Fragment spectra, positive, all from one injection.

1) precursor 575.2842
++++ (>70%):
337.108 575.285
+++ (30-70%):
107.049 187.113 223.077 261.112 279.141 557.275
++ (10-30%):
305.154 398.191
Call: Precursor loses H2O to 557.275. C38H39O5+; most likely C38H38O5 as [M+H]+. No structure assigned. A better scan would help confirm this. (p = 0.78). tR 6.3 min.

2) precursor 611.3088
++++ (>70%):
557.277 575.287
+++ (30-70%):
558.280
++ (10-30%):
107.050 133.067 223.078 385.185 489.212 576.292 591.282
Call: Precursor loses 2 H2O to 575.287, 3 H2O to 557.277. Ion formula probably C29H48NaO12+. tR 5.6 min.

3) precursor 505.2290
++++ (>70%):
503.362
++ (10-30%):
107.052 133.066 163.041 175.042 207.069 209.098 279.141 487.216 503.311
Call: Precursor loses H2O to 487.216. Formula: undetermined. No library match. tR 5.8 min.

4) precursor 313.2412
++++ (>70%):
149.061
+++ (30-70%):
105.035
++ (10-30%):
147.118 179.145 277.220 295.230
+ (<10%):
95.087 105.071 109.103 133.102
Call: Precursor loses H2O to 295.230, 2 H2O to 277.220. Composition C18H33O4+; not identified further. A better scan would help confirm this. (p = 0.92). tR 5.9 min.

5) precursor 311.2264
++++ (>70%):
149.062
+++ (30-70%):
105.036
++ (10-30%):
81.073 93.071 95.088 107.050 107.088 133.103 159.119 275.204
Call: Precursor loses 2 H2O to 275.204. Small ions: 93.071 C7H9+. Formula: undetermined. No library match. tR 5.5 min.

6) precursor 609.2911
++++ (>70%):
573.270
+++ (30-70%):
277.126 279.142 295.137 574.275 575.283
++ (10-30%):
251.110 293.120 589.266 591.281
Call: Precursor loses H2O to 591.281, 2 H2O to 573.270. Candidate ion formulas, none certain: C31H45O12+ 0.78. Top candidate: [M+H]+ of C31H44O12. Assuming C31H45O12+: peaks explained: 591.281 C31H43O11+, 573.270 C31H41O10+, 279.142 C12H23O7+. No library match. tR 5.8 min.

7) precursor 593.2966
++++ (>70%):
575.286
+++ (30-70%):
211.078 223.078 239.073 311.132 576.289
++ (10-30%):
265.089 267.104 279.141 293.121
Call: Precursor loses H2O to 575.286. Ion formula probably C38H41O6+. A better scan would help confirm this. (p = 0.60). tR 5.9 min.

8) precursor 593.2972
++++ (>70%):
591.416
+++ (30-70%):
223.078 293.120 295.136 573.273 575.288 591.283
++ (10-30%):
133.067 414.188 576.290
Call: Precursor loses H2O to 575.288. Formula: undetermined. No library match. tR 5.7 min.

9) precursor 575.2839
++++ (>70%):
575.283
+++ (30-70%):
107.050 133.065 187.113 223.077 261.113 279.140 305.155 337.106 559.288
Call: Main product ions: 305.155 C21H21O2+, 279.140 C19H19O2+, 187.113 C13H15O+, 107.050 C7H7O+. C38H39O5+; most likely C38H38O5 as [M+H]+. No structure assigned. (p = 0.81). tR 6.3 min.

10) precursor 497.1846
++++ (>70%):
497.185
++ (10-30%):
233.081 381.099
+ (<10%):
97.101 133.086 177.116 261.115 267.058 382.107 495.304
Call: C25H30NaO9+; most likely C25H30O9 as [M+Na]+. No structure assigned. Likely class: Benzene and substituted derivatives. A better scan would help confirm this. (p = 0.85). tR 5.7 min.

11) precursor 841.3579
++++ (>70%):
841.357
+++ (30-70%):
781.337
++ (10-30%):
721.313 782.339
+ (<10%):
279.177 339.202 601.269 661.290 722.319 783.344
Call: Precursor loses C2H4O2 to 781.337, C6H12O6 to 661.290. Formula: undetermined. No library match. tR 5.7 min.

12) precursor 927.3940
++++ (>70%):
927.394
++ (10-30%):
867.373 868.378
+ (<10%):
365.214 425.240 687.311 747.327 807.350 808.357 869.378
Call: Precursor loses C2H4O2 to 867.373, C6H12O6 to 747.327. Formula: undetermined. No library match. tR 5.9 min.

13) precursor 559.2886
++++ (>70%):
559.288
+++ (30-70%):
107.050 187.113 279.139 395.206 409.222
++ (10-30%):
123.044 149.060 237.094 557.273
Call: Candidate ion formulas, none certain: C31H43O9+ 0.18. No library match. tR 6.3 min.

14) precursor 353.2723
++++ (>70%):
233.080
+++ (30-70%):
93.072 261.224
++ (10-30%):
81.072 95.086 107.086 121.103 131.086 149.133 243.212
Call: Assigned ions: 261.224 C18H29O+, 243.212 C18H27+, 121.103 C9H13+, 107.086 C8H11+, 95.086 C7H11+, 93.072 C7H9+. C21H37O4+; most likely C21H36O4 as [M+H]+. No structure assigned. (p = 0.89). tR 6.2 min.

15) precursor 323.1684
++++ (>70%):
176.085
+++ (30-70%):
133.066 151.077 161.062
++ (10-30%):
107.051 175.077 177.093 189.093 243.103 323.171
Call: Ion formula probably C21H23O3+. A better scan would help confirm this. (p = 0.81). tR 5.9 min.

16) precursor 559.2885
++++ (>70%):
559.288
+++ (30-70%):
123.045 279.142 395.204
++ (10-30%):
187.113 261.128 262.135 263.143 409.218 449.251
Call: Candidate ion formulas, none certain: C24H48O12P+ 0.27; C31H43O9+ 0.21. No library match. tR 6.3 min.

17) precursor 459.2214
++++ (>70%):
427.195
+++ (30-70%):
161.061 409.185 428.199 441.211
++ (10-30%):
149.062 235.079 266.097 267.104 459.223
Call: Precursor loses H2O to 441.211, CH4O to 427.195. Formula: undetermined. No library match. tR 6.1 min.

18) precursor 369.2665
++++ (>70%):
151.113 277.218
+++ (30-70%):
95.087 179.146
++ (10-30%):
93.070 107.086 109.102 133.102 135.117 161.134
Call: C21H37O5+; most likely C21H36O5 as [M+H]+. No structure assigned. A better scan would help confirm this. (p = 0.73). tR 6.3 min.

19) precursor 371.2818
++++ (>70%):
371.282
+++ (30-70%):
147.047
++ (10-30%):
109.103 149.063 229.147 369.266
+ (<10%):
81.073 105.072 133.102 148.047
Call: Ion formula probably C21H39O5+. A better scan would help confirm this. tR 5.6 min.

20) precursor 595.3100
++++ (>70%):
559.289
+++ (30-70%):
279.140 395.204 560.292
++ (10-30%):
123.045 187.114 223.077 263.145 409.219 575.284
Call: Precursor loses 2 H2O to 559.289. Fragment formulas: 559.289 C38H39O4+, 409.219 C29H29O2+, 395.204 C28H27O2+, 279.140 C19H19O2+, 223.077 C15H11O2+, 187.114 C13H15O+. Ion formula probably C38H43O6+. (p = 0.59). tR 6.3 min.

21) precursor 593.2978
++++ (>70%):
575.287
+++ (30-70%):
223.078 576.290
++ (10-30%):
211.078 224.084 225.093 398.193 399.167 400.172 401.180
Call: Precursor loses H2O to 575.287. Candidate ion formulas, none certain: C31H45O11+ 0.80; C32H41N4O7+ 0.08. Top candidate: [M+H]+ of C31H44O11. Assuming C31H45O11+: fragment formulas: 575.287 C31H43O10+, 223.078 C15H11O2+. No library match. tR 5.7 min.

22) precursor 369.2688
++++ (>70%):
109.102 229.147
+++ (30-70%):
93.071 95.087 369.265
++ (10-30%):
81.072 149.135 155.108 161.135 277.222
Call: Small ions: 109.102 C8H13+, 95.087 C7H11+, 93.071 C7H9+. Formula: undetermined. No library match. tR 5.5 min.

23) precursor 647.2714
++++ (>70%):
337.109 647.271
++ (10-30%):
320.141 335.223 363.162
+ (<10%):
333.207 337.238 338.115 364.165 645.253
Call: Candidate ion formulas, none certain: C33H43O13+ 0.30. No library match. tR 5.8 min.

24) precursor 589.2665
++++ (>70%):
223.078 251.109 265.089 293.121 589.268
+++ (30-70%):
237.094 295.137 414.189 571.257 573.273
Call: The ion at 295.137 would be the monomer if this is a proton-bound dimer. Precursor loses H2O to 571.257. Candidate ion formulas, none certain: C31H41O11+ 0.64; C28H45O11S+ 0.17; C32H37N4O7+ 0.09. Top candidate: [M+H]+ of C31H40O11. Assuming C31H41O11+: peaks explained: 571.257 C31H39O10+, 295.137 C12H23O8+, 251.109 C17H15O2+, 237.094 C16H13O2+, 223.078 C15H11O2+. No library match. tR 5.8 min.

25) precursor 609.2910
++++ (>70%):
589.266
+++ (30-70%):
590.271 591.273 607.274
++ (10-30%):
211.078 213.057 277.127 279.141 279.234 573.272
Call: Precursor loses 2 H2O to 573.272. Candidate ion formulas, none certain: C31H45O12+ 0.29. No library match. tR 5.9 min.

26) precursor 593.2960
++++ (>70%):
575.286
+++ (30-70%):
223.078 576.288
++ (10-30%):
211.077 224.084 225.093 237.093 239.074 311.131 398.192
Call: Precursor loses H2O to 575.286. Ion formula probably C38H41O6+. A better scan would help confirm this. (p = 0.63). tR 6.0 min.

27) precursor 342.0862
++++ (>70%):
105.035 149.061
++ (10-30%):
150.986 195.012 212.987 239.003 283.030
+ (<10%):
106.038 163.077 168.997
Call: Formula: undetermined. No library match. tR 6.0 min.

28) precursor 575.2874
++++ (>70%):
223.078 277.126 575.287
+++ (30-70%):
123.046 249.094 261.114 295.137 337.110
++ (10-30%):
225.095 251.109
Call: Candidate ion formulas, none certain: C31H43O10+ 0.73. Top candidate: [M+H]+ of C31H42O10. Assuming C31H43O10+: fragment formulas: 337.110 C13H21O10+, 249.094 C17H13O2+, 223.078 C15H11O2+, 123.046 C7H7O2+. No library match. tR 5.6 min.

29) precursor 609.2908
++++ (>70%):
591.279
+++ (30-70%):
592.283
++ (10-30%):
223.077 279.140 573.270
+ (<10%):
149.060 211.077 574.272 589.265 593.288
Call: Precursor loses H2O to 591.279, 2 H2O to 573.270. Fragment formulas: 591.279 C29H44NaO11+, 279.140 C19H19O2+, 223.077 C15H11O2+, 211.077 C14H11O2+, 149.060 C9H9O2+. Ion formula probably C29H46NaO12+. (p = 0.51). tR 6.1 min.

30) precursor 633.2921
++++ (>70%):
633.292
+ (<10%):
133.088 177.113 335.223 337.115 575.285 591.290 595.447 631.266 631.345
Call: Formula: undetermined. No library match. tR 5.7 min.

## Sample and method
Organism or sample type: Homo sapiens
MS platform: maXis
Preparation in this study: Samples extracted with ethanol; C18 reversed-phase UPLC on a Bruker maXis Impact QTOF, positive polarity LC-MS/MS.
This injection: material: oral cavity swab; clinical group: healthy late preterm infant; method: C18 RP-UPLC maXis Impact positive mode
Tags: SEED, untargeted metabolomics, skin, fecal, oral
